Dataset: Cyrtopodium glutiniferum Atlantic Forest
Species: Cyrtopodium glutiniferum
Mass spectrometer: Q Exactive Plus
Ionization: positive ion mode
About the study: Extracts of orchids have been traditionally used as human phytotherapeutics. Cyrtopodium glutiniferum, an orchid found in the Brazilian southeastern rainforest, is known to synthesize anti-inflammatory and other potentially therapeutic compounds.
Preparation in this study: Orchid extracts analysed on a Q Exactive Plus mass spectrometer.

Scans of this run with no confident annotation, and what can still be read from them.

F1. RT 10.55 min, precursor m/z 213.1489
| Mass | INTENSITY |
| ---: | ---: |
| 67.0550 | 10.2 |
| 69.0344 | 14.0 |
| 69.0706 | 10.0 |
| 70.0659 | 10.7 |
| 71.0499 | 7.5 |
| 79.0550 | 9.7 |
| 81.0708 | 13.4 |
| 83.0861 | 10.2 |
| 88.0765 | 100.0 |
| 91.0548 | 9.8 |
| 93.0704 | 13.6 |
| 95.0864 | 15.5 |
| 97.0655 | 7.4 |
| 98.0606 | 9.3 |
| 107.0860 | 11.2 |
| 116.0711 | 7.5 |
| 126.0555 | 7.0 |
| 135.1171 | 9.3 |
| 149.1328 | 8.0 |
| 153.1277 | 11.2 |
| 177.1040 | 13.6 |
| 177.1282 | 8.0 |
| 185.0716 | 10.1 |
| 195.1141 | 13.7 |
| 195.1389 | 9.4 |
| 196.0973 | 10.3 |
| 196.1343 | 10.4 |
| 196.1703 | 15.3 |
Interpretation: Mass differences fit C2H4O2 to 153.1277. By mass alone: 95.0864 C7H11+, 93.0704 C7H9+, 81.0708 C6H9+.

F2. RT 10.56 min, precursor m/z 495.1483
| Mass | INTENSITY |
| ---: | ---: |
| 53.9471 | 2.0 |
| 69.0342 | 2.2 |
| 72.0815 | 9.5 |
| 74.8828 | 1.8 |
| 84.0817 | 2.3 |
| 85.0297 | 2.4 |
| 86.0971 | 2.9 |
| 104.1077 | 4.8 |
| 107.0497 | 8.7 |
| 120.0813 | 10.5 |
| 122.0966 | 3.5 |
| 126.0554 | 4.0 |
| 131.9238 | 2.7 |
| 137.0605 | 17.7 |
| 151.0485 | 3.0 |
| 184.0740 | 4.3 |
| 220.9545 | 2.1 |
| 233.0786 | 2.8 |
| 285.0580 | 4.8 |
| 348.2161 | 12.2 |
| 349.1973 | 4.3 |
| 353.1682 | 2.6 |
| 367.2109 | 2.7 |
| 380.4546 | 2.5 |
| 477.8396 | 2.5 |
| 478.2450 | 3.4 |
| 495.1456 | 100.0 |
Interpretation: By mass alone: 137.0605 C8H9O2+, 120.0813 C8H10N+, 72.0815 C4H10N+. Commonly read as 120.0813 (phenylalanine immonium), though other structures fit.

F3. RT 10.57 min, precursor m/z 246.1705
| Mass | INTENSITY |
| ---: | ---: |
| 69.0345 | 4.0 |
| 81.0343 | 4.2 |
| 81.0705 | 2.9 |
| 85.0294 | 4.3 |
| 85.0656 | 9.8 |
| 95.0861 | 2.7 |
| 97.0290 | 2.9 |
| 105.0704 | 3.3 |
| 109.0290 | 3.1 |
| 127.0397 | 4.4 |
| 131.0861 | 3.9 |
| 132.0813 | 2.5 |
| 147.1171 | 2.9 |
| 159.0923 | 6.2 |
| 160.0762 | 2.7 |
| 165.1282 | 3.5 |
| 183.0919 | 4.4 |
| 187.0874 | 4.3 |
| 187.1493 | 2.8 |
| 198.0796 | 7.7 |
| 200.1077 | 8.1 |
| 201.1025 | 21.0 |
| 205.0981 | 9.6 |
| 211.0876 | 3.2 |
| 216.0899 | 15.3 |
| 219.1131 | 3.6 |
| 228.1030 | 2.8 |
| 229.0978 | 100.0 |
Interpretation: Fragment formulas: 127.0397 C6H7O3+, 85.0656 C5H9O+, 85.0294 C4H5O2+, 81.0343 C5H5O+. Ion formula probably C12H24NO4+. Much of the strong signal is not assigned to this ion.

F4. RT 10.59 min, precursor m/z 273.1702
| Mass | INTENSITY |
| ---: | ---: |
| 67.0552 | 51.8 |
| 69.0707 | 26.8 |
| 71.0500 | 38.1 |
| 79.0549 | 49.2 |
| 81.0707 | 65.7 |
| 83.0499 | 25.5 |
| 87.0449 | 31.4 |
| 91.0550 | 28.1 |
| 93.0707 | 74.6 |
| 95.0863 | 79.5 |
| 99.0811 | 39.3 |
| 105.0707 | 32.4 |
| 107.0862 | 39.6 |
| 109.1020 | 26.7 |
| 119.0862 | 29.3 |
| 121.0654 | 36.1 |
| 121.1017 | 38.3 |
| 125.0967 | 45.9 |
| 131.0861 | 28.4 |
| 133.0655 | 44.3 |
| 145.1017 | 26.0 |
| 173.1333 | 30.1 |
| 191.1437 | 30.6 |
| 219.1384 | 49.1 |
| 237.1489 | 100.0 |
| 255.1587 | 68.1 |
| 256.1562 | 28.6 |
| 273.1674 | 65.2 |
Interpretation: Mass differences fit 2 H2O to 237.1489, 3 H2O to 219.1384. By mass alone: 95.0863 C7H11+, 93.0707 C7H9+, 81.0707 C6H9+.

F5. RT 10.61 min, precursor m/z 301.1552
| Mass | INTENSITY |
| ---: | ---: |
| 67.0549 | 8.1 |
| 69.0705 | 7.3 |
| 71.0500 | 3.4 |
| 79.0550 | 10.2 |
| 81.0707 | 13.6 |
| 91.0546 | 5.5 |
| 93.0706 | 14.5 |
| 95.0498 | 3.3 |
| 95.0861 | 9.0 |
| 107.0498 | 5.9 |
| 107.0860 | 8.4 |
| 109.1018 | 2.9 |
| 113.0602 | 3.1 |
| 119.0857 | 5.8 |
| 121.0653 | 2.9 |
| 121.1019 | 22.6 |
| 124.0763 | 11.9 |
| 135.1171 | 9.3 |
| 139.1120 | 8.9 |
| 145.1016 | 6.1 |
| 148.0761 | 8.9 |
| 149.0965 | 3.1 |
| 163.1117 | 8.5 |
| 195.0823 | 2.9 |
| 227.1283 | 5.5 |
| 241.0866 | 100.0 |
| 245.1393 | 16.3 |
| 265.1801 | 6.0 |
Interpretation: Ion formula C17H21N2O3+; adduct and structure open. This scan alone may not settle the call.

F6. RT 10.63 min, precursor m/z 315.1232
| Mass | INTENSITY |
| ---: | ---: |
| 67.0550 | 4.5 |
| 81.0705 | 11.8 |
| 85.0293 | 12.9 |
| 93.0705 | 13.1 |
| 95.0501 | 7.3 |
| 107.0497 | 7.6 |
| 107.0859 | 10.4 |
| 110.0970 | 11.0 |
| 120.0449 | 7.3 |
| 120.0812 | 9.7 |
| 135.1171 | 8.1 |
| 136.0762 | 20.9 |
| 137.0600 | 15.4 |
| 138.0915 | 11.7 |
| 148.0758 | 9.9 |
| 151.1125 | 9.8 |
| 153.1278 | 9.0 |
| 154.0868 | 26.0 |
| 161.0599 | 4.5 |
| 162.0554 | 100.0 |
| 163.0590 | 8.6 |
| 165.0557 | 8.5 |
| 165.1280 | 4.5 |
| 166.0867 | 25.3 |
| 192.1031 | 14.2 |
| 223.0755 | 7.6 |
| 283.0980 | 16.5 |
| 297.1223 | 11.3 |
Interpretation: Mass differences fit CH4O to 283.0980. Ion formula probably C18H19O5+. This ion alone may not settle the call. Much of the strong signal is not assigned to this ion.

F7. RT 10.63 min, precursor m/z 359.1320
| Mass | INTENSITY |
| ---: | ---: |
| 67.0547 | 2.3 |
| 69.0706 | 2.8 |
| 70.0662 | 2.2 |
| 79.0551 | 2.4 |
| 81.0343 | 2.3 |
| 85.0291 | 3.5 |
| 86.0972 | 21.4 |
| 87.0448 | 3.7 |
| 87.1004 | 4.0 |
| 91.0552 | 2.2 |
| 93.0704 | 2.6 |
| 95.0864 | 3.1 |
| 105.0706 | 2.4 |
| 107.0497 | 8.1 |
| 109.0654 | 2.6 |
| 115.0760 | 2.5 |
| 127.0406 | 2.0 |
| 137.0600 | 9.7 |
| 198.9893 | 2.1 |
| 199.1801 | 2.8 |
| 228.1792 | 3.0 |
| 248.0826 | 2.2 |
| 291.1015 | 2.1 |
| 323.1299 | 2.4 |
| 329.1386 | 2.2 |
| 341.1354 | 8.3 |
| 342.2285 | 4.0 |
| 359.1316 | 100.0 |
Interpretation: By mass alone: 107.0497 C7H7O+, 87.0448 C4H7O2+, 86.0972 C5H12N+. Commonly read as 86.0972 (leucine or isoleucine immonium), though other structures fit.

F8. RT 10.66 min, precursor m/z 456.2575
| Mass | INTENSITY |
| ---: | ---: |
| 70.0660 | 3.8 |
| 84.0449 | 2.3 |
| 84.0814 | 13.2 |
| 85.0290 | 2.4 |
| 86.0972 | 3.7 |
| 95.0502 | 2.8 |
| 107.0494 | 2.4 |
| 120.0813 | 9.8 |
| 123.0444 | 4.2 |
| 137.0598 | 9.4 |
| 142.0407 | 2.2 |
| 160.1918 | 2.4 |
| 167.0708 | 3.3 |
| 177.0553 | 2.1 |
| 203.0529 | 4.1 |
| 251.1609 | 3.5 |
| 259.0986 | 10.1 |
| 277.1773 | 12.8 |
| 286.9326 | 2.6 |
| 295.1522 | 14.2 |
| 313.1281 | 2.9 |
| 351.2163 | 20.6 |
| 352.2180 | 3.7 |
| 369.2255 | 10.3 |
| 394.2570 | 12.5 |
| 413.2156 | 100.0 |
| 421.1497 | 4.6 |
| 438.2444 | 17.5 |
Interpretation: Likely formula C21H39NO8 ([M+Na]+, ion C21H39NNaO8+).

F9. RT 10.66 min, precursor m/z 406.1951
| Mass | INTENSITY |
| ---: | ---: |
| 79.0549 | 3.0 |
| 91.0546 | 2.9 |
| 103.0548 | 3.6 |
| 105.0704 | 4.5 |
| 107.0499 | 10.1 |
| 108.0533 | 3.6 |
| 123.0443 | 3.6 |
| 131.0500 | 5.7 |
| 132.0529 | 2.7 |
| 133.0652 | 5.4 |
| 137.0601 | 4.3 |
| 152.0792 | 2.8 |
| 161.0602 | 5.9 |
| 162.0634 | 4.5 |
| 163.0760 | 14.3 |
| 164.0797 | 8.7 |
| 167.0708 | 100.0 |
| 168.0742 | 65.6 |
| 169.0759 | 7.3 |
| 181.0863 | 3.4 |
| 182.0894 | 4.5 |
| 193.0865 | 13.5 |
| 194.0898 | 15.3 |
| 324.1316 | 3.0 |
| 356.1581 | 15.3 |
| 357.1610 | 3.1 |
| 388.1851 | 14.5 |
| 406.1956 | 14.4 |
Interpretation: Mass differences fit H2O to 388.1851. By mass alone: 133.0652 C9H9O+, 107.0499 C7H7O+.

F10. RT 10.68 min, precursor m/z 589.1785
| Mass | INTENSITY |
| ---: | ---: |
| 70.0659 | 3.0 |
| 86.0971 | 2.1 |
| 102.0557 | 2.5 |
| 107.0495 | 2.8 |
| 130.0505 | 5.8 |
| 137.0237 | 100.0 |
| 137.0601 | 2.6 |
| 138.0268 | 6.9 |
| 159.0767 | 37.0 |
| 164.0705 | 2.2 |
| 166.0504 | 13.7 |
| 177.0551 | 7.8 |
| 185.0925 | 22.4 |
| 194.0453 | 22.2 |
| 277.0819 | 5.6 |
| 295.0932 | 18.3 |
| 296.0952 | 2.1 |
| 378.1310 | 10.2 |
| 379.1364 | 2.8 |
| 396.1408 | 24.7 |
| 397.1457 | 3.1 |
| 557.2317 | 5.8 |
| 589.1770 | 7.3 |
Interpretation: Likely formula C26H28N4O12 ([M+H]+, ion C26H29N4O12+).

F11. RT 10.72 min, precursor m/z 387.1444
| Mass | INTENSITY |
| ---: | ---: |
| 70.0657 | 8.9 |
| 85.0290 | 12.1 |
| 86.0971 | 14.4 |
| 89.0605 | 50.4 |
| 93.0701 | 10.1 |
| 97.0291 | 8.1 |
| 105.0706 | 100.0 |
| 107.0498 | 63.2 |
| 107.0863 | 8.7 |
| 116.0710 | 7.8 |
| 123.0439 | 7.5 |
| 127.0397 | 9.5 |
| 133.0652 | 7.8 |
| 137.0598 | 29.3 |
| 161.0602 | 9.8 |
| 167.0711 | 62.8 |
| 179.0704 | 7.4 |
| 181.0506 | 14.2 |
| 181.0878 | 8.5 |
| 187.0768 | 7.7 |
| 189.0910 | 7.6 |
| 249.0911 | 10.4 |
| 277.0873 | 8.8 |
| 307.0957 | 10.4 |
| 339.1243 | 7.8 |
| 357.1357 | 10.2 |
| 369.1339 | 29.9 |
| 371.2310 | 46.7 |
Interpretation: Mass differences fit CH2O to 357.1357. By mass alone: 107.0498 C7H7O+, 105.0706 C8H9+, 89.0605 C4H9O2+. Commonly read as 89.0605 (polyethylene glycol unit), though other structures fit.

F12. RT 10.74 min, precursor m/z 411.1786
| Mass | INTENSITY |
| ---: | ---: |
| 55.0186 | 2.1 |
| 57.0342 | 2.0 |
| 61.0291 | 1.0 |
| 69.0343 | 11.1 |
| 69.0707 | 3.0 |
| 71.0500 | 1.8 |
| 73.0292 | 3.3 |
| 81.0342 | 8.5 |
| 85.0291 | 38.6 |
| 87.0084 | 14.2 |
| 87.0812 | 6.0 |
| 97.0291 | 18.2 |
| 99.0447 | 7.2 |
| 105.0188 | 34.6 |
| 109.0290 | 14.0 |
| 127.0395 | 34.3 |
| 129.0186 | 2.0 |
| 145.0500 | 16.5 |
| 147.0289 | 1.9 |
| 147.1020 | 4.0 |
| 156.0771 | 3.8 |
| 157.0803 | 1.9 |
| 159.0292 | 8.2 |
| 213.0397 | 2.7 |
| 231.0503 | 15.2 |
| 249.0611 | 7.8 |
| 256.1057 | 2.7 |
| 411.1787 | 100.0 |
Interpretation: Likely formula C19H32O7 ([M+K]+, ion C19H32KO7+). Likely class: Fatty Acyls. This ion alone may not settle the call.

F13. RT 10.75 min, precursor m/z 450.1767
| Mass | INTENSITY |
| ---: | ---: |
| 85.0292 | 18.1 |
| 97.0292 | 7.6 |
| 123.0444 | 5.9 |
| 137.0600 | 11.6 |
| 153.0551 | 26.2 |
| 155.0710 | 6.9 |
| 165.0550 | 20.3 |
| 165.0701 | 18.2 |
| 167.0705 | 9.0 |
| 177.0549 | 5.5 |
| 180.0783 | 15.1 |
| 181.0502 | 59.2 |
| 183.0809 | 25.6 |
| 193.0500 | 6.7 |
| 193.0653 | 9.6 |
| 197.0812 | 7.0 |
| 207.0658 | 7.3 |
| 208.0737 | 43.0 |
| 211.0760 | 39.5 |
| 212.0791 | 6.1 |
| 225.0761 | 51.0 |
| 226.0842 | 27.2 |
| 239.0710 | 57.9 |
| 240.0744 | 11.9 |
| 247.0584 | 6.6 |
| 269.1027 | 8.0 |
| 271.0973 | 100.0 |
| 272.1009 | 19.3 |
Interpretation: Likely formula C22H24O9 ([M+NH4]+, ion C22H28NO9+).

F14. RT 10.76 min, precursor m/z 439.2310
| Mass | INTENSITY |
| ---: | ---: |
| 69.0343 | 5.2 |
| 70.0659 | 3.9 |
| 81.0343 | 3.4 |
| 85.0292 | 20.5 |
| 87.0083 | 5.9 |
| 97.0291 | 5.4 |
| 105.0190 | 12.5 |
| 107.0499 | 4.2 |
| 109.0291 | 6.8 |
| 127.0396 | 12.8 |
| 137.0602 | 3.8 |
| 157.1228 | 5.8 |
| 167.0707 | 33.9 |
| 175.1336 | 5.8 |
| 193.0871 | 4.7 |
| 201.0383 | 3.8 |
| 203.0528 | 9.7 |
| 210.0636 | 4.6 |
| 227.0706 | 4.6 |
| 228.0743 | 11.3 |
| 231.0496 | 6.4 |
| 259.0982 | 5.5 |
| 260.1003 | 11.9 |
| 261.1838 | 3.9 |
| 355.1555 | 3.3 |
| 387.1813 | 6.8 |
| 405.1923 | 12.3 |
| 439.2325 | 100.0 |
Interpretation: By mass alone: 127.0396 C6H7O3+, 105.0190 C3H5O4+, 85.0292 C4H5O2+.

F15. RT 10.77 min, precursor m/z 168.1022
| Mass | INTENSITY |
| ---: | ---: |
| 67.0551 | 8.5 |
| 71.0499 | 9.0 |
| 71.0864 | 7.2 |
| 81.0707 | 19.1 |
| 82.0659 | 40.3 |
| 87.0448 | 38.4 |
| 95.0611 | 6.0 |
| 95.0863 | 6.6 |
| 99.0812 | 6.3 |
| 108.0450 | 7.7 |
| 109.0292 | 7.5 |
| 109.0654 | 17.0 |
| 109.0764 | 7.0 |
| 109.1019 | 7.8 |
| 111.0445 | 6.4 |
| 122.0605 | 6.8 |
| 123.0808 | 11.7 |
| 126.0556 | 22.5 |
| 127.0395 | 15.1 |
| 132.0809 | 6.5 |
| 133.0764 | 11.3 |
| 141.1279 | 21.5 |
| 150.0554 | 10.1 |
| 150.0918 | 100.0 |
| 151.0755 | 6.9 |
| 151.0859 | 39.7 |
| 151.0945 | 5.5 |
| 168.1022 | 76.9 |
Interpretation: Mass differences fit H2O to 150.0918, C3H6 to 126.0556, CH3NO to 123.0808. Likely formula C9H13NO2 ([M+H]+, ion C9H14NO2+).

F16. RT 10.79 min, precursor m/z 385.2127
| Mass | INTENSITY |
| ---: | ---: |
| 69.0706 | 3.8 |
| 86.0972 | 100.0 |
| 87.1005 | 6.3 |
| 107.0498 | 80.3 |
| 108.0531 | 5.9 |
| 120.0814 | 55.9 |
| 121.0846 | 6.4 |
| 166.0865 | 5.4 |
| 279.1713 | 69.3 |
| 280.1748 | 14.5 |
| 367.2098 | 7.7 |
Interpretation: By mass alone: 120.0814 C8H10N+, 107.0498 C7H7O+, 86.0972 C5H12N+. Commonly read as 120.0814 (phenylalanine immonium), 86.0972 (leucine or isoleucine immonium), though other structures fit. Formula candidates: C22H29N2O4+ (score 0.71, explains 74%). Top candidate: [M+H]+ of C22H28N2O4.

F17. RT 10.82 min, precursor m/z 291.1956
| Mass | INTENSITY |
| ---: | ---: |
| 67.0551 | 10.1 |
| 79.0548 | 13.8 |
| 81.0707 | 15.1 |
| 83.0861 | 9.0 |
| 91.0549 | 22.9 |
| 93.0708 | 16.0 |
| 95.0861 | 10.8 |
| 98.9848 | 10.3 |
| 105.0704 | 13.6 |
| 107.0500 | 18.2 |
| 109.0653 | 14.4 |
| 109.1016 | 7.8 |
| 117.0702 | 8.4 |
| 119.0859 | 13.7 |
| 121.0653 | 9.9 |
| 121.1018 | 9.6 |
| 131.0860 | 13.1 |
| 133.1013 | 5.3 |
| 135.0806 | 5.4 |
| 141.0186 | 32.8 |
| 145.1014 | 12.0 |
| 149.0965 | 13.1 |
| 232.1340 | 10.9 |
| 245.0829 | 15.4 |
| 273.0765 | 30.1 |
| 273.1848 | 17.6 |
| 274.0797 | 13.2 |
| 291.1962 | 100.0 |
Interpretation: Mass differences fit H2O to 273.1848. Ion formula C18H27O3+; adduct and structure open.

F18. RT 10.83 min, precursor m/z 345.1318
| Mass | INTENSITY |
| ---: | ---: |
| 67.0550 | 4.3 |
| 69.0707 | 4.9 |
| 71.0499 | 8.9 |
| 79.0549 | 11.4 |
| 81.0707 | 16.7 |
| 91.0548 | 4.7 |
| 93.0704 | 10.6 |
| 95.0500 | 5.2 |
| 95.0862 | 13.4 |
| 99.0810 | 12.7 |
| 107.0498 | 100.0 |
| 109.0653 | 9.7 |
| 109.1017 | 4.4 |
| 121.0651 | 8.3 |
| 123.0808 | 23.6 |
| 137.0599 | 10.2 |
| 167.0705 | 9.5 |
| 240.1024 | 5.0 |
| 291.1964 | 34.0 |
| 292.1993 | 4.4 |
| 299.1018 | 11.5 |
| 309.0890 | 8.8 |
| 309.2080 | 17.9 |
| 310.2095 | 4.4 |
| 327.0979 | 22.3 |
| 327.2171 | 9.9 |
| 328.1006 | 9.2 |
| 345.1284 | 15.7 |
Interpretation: Likely formula C14H26O7 ([M+K]+, ion C14H26KO7+). This ion alone may not settle the call.

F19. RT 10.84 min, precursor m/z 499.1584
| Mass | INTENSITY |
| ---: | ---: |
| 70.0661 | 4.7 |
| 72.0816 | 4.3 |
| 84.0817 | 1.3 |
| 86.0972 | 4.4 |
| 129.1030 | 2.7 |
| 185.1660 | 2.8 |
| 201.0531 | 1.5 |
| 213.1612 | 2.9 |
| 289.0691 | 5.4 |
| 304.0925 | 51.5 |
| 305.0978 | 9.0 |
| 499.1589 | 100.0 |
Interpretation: Ion formula probably C24H28NaO10+. This ion alone may not settle the call.
